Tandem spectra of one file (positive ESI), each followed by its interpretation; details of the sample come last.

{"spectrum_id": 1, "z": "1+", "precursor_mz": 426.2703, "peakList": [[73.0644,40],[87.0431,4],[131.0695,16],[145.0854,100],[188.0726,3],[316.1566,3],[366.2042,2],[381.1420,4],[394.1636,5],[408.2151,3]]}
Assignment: Candidate ion formulas, none certain: C19H40NO9+ (47% of fragment height). Under C19H40NO9+: assigned ions: 145.0854 C7H13O3+, 131.0695 C6H11O3+, 73.0644 C4H9O+. RT = 7.8 min

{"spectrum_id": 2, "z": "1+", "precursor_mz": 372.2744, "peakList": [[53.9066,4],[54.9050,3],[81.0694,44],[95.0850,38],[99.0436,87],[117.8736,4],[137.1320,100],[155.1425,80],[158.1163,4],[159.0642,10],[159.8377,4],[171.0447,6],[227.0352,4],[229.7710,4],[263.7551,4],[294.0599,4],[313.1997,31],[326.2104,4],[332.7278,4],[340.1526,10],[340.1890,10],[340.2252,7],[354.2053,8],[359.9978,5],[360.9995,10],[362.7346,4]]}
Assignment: Candidate ion formulas, none certain: C20H38NO5+ (61% of fragment height). Under C20H38NO5+: fragment formulas: 313.1997 C17H29O5+, 159.0642 C7H11O4+, 155.1425 C10H19O+, 137.1320 C10H17+, 99.0436 C5H7O2+, 95.0850 C7H11+, 81.0694 C6H9+. Mass differences fit C3H9N to 313.1997. RT = 8.1 min

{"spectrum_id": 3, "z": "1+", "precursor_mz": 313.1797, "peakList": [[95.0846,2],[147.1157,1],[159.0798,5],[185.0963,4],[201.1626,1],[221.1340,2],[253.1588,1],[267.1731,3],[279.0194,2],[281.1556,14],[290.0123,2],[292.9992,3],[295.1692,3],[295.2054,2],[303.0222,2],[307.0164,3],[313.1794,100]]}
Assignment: Tentative composition C20H25O3+. This scan alone may not settle the call. RT = 8.4 min

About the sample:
Source given for the study: environmental samples
Instrument: LTQ Orbitrap Elite
Latitude and longitude as deposited: 32.55 N, 117.08 W
Site: Tijuana River
Material: seawater or river water
Extract: PPL solid-phase extraction
Setting: river water (Tijuana River)
Method: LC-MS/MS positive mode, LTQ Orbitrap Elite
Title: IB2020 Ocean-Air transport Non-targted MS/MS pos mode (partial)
